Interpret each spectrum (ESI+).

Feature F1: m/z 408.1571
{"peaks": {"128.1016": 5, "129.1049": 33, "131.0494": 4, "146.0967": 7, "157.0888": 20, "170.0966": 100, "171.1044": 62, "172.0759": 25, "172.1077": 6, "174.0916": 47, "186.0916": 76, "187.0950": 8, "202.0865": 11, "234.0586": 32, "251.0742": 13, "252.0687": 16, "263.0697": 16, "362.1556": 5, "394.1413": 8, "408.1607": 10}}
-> Tentative composition C19H26N3O5S+. Retention 20.2 min.
Peak formulas, by exact mass: 408.1607 C19H26N3O5S+ precursor; 362.1556 C18H24N3O3S+; 251.0742 C13H15O3S+; 234.0586 C12H12NO2S+; 202.0865 C12H12NO2+; 186.0916 C12H12NO+; 174.0916 C11H12NO+; 172.0759 C11H10NO+; 157.0888 C11H11N+•; 146.0967 C10H12N+; 131.0494 C9H7O+

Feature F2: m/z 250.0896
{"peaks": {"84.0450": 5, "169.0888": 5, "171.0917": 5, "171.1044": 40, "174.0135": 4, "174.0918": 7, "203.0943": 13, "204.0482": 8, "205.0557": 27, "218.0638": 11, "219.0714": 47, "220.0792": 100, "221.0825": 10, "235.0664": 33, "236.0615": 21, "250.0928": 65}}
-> Precursor loses CH2O to 220.0792, CH4O to 218.0638. Retention 20.1 min.

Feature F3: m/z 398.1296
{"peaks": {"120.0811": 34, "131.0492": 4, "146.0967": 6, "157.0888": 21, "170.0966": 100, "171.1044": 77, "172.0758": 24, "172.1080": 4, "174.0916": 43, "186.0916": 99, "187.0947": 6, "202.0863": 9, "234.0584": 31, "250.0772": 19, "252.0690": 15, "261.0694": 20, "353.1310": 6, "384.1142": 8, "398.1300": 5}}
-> Fragments with one fitting formula: 146.0967 C10H12N+, 120.0811 C8H10N+. Retention 20.2 min.

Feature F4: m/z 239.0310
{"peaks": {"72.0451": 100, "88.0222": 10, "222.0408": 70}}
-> C10H11N2OS2+; most likely C10H10N2OS2 as [M+H]+. No structure assigned. Retention 19.3 min.
Ranked candidates for C10H10N2OS2 [M+H]+: 0.37 S-(1,3-benzothiazol-2-yl) N,N-dimethylcarbamothioate, CN(C)C(=O)Sc1nc2ccccc2s1; 0.63 other
Peak formulas, by exact mass: 88.0222 C3H6NS+; 72.0451 C3H6NO+

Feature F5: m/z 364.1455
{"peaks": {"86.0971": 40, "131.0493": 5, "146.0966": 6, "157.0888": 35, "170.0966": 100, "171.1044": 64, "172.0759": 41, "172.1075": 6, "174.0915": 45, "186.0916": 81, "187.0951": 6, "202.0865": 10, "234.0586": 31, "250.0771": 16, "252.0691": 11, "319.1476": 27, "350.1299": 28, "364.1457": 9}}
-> Likely calcium adduct ion: CaC12H28N4O4S+. Retention 20.4 min.

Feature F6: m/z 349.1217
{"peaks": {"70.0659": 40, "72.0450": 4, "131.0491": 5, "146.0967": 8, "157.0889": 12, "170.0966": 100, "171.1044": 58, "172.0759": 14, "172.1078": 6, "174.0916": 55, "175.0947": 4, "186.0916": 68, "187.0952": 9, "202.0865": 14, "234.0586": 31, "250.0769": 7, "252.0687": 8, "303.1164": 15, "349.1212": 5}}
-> Tentatively CN(C)c1cccc2c(S(=O)(=O)N3CCCC3C(=O)O)cccc12 or a related isomer (C17H20N2O4S, [M+H]+). Retention 19.1 min.
Ranked candidates for C17H20N2O4S [M+H]+: 0.36 CN(C)c1cccc2c(S(=O)(=O)N3CCCC3C(=O)O)cccc12; 0.64 other
Peak formulas, by exact mass: 349.1212 C17H21N2O4S+ precursor; 234.0586 C12H12NO2S+; 202.0865 C12H12NO2+; 186.0916 C12H12NO+; 174.0916 C11H12NO+; 172.0759 C11H10NO+; 157.0889 C11H11N+•; 146.0967 C10H12N+; 131.0491 C9H7O+; 72.0450 C3H6NO+; 70.0659 C4H8N+

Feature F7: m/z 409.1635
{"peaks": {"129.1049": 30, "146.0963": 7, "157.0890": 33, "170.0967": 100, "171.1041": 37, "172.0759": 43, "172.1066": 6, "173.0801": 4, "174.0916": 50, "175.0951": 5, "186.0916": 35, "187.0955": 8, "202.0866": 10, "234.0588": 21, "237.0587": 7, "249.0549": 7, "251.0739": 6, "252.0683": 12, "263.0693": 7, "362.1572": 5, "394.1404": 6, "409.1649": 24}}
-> Tentative composition C22H26NaO6+. Another ion of the same compound would help confirm this. Some main peaks are unassigned, so the spectrum may be mixed. Retention 20.2 min.

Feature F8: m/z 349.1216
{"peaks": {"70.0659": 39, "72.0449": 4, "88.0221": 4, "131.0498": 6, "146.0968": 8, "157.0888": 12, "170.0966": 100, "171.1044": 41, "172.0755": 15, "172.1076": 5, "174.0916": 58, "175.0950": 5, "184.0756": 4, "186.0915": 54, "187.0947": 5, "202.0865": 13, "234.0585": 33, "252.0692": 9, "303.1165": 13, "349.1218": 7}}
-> Tentatively CN(C)c1cccc2c(S(=O)(=O)N3CCCC3C(=O)O)cccc12 or a related isomer (C17H20N2O4S, [M+H]+). Class: Naphthalenes. Retention 19.7 min.
Ranked candidates for C17H20N2O4S [M+H]+: 0.36 CN(C)c1cccc2c(S(=O)(=O)N3CCCC3C(=O)O)cccc12; 0.64 other
Peak formulas, by exact mass: 349.1218 C17H21N2O4S+ precursor; 303.1165 C16H19N2O2S+; 252.0692 C12H14NO3S+; 234.0585 C12H12NO2S+; 202.0865 C12H12NO2+; 186.0915 C12H12NO+; 184.0756 C12H10NO+; 174.0916 C11H12NO+; 172.0755 C11H10NO+; 157.0888 C11H11N+•; 146.0968 C10H12N+; 131.0498 C9H7O+; 88.0221 C3H6NS+; 72.0449 C3H6NO+; 70.0659 C4H8N+

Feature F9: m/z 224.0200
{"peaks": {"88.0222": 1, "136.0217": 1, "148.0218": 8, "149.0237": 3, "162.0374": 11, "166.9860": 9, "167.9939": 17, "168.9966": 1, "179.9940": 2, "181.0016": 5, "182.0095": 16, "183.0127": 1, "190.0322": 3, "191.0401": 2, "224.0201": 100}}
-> Likely 1-(1,3-benzothiazol-2-ylsulfanyl)propan-2-one, CC(=O)CSc1nc2ccccc2s1 (C10H9NOS2, [M+H]+). Retention 19.8 min.
Ranked candidates for C10H9NOS2 [M+H]+: 0.76 1-(1,3-benzothiazol-2-ylsulfanyl)propan-2-one, CC(=O)CSc1nc2ccccc2s1; 0.24 other
Peak formulas, by exact mass: 224.0201 C10H10NOS2+ precursor; 191.0401 C10H9NOS+•; 190.0322 C10H8NOS+; 182.0095 C8H8NS2+; 181.0016 C8H7NS2+•; 179.9940 C8H6NS2+; 167.9939 C7H6NS2+ from *Sc1nc2ccccc2s1; 166.9860 C7H5NS2+•; 162.0374 C9H8NS+; 148.0218 C8H6NS+; 136.0217 C7H6NS+ from *c1nc2ccccc2s1; 88.0222 C3H6NS+

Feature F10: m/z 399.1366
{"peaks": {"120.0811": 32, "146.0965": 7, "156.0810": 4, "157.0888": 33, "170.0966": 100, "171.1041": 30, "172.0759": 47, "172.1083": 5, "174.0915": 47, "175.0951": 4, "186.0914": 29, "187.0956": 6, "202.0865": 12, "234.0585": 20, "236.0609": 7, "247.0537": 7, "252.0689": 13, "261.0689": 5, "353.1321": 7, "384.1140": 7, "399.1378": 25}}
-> Tentatively CN(C)c1cccc2c(S(=O)(=O)NC(Cc3ccccc3)C(=O)O)cccc12 (C21H22N2O4S, [M+H]+). Retention 20.4 min.
Ranked candidates for C21H22N2O4S [M+H]+: 0.56 CN(C)c1cccc2c(S(=O)(=O)NC(Cc3ccccc3)C(=O)O)cccc12; 0.44 other
Peak formulas, by exact mass: 399.1378 C21H23N2O4S+ precursor; 247.0537 C12H11N2O2S+; 234.0585 C12H12NO2S+; 202.0865 C12H12NO2+; 186.0914 C12H12NO+; 174.0915 C11H12NO+; 172.0759 C11H10NO+; 157.0888 C11H11N+•; 156.0810 C11H10N+; 146.0965 C10H12N+; 120.0811 C8H10N+

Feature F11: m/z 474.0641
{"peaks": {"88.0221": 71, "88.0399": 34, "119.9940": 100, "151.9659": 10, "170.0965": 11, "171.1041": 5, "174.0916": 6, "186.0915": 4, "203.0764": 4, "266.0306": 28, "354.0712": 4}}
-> Tentative formulas, best first: C17H20N3O9S2+ (74% of fragment height). The first would be C17H19N3O9S2 as [M+H]+. Assuming C17H20N3O9S2+: fragments: 186.0915 C12H12NO+, 174.0916 C11H12NO+, 151.9659 C2H2NO5S+, 88.0399 C3H6NO2+, 88.0221 C3H6NS+. Retention 19.5 min.

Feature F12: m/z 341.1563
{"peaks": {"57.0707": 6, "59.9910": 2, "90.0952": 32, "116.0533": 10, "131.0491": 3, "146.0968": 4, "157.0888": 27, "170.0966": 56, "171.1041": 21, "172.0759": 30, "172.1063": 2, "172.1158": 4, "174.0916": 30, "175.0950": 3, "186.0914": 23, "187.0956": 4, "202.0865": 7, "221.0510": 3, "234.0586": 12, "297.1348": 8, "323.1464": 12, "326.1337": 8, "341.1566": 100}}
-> Precursor loses H2O to 323.1464. Retention 19.7 min.

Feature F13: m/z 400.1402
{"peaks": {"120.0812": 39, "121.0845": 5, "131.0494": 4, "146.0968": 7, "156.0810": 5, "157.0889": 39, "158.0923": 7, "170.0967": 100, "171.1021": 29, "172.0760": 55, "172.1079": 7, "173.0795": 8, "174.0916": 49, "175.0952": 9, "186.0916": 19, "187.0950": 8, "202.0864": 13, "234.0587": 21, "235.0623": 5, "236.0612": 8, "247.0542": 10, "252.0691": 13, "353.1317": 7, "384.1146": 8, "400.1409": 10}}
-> Fragments with one fitting formula: 174.0916 C11H12NO+, 172.0760 C11H10NO+, 156.0810 C11H10N+, 146.0968 C10H12N+, 120.0812 C8H10N+. Retention 20.1 min.

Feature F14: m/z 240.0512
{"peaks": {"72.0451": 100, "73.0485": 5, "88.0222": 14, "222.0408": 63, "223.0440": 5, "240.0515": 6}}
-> C11H14NOS2+; most likely C11H13NOS2 as [M+H]+. No structure assigned. This scan alone may not settle the call. Retention 19.4 min.
Ranked candidates for C11H13NOS2 [M+H]+: 0.20 3-(1,3-benzothiazol-2-ylsulfanyl)butan-2-ol, CC(O)C(C)Sc1nc2ccccc2s1; 0.14 1-(1,3-benzothiazol-2-ylsulfanyl)butan-2-ol, CCC(O)CSc1nc2ccccc2s1; 0.04 4-(1,3-benzothiazol-2-ylsulfanyl)butan-2-ol, CC(O)CCSc1nc2ccccc2s1; 0.62 other
Peak formulas, by exact mass: 240.0515 C11H14NOS2+ precursor; 222.0408 C11H12NS2+; 88.0222 C3H6NS+; 72.0451 C3H6NO+

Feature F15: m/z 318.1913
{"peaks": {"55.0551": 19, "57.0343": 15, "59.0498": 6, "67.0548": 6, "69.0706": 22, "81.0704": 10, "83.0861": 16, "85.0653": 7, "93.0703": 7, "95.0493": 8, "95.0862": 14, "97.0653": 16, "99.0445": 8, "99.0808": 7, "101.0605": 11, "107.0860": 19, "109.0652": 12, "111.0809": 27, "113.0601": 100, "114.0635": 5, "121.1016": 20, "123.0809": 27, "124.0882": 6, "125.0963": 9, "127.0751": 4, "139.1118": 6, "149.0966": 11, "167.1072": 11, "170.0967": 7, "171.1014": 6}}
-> Tentative composition C15H28NO6+. Retention 19.3 min.
Peak formulas, by exact mass: 167.1072 C10H15O2+; 149.0966 C10H13O+; 139.1118 C9H15O+; 127.0751 C7H11O2+; 125.0963 C8H13O+; 123.0809 C8H11O+; 121.1016 C9H13+; 113.0601 C6H9O2+; 111.0809 C7H11O+; 109.0652 C7H9O+; 107.0860 C8H11+; 101.0605 C5H9O2+; 99.0808 C6H11O+; 99.0445 C5H7O2+; 97.0653 C6H9O+; 95.0862 C7H11+; 95.0493 C6H7O+; 93.0703 C7H9+; 85.0653 C5H9O+; 83.0861 C6H11+; 81.0704 C6H9+; 69.0706 C5H9+; 67.0548 C5H7+; 59.0498 C3H7O+; 57.0343 C3H5O+; 55.0551 C4H7+

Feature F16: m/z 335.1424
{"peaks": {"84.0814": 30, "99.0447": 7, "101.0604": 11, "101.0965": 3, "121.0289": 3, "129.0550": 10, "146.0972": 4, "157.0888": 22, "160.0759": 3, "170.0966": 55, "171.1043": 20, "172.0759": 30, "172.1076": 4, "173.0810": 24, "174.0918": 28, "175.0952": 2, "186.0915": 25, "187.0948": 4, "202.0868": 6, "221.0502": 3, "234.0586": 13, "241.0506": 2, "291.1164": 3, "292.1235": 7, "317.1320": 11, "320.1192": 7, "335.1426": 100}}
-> Tentatively 1-[5-(dimethylamino)naphthalen-1-yl]sulfonylpiperidin-3-ol, CN(C)c1cccc2c(S(=O)(=O)N3CCCC(O)C3)cccc12 or a related isomer (C17H22N2O3S, [M+H]+). Retention 19.7 min.
Ranked candidates for C17H22N2O3S [M+H]+: 0.41 1-[5-(dimethylamino)naphthalen-1-yl]sulfonylpiperidin-3-ol, CN(C)c1cccc2c(S(=O)(=O)N3CCCC(O)C3)cccc12; 0.17 1-[5-(dimethylamino)naphthalen-1-yl]sulfonylpiperidin-4-ol, CN(C)c1cccc2c(S(=O)(=O)N3CCC(O)CC3)cccc12; 0.04 CN(C)c1cccc2c(S(=O)(=O)N3CCCC3CO)cccc12; 0.38 other
Peak formulas, by exact mass: 335.1426 C17H23N2O3S+ precursor; 234.0586 C12H12NO2S+; 202.0868 C12H12NO2+; 186.0915 C12H12NO+; 174.0918 C11H12NO+; 172.0759 C11H10NO+; 160.0759 C10H10NO+; 157.0888 C11H11N+•; 146.0972 C10H12N+; 129.0550 C6H9O3+; 121.0289 C7H5O2+; 101.0965 C6H13O+; 101.0604 C5H9O2+; 99.0447 C5H7O2+; 84.0814 C5H10N+

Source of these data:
Source given for the study: environmental samples
This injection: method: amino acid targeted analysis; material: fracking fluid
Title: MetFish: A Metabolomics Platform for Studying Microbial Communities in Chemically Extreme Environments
